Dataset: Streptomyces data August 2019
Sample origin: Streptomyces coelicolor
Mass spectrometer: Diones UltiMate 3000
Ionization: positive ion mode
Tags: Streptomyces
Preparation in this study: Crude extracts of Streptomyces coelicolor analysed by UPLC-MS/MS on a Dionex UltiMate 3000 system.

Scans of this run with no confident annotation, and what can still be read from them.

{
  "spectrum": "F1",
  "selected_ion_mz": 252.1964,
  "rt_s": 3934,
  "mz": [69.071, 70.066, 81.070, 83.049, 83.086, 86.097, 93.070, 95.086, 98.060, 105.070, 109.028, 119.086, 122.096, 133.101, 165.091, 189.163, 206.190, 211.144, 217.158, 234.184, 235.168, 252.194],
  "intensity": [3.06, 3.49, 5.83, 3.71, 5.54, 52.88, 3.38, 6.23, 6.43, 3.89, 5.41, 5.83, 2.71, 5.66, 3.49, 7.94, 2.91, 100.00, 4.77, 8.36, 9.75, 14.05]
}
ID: The ion is C15H26NO2+. Much of the strong signal is not assigned to this ion.

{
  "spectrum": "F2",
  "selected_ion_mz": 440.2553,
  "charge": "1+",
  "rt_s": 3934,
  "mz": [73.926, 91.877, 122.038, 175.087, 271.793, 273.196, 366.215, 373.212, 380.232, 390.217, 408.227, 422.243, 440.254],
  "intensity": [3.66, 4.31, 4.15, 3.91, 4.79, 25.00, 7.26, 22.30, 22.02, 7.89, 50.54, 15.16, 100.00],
  "label": ["", "", "", "C10H11N2O+", "", "C17H25N2O+", "C22H28N3O2+ loss of C3H6O2", "C21H29N2O4+ loss of C4H5N", "C23H30N3O2+ loss of C2H4O2", "C24H28N3O2+ loss of CH6O2", "C24H30N3O3+ loss of CH4O", "C25H32N3O3+ loss of H2O", "C25H34N3O4+ precursor"]
}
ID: Best ion formula, uncertain: C25H34N3O4+. This scan alone may not settle the call.
Ranked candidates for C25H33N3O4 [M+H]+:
  Rubrumazine A, C=CC(C)(C)c1[nH]c2c(CC(O)C(C)(C)OC)cccc2c1C=C1NC(=O)C(C)NC1=O: 22%
  Rubrumline B, C=CC(C)(C)c1[nH]c2ccc(CC(O)C(C)(C)OC)cc2c1C=C1NC(=O)C(C)NC1=O: 12%
  COC1(CNC(=O)C(=O)Nc2ccc(C)c(N3CCCC3=O)c2)C2CC3CC(C2)CC1C3: 3%
  other: 63%

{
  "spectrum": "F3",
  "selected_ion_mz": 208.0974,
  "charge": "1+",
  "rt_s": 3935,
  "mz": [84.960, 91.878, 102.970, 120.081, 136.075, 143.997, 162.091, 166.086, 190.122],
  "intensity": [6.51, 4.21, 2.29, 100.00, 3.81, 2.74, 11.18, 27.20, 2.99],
  "label": ["", "", "", "C8H10N+ loss of C3H4O3", "", "", "C10H12NO+ loss of CH2O2", "C9H12NO2+ loss of C2H2O", ""]
}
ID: [M+H]+ of C11H13NO3; best candidate, uncertain: N-acetylphenylalanine, CC(=O)NC(Cc1ccccc1)C(=O)O. Class: Carboxylic acids and derivatives.
Ranked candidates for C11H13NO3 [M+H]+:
  N-acetylphenylalanine, CC(=O)NC(Cc1ccccc1)C(=O)O: 61%
  other: 39%
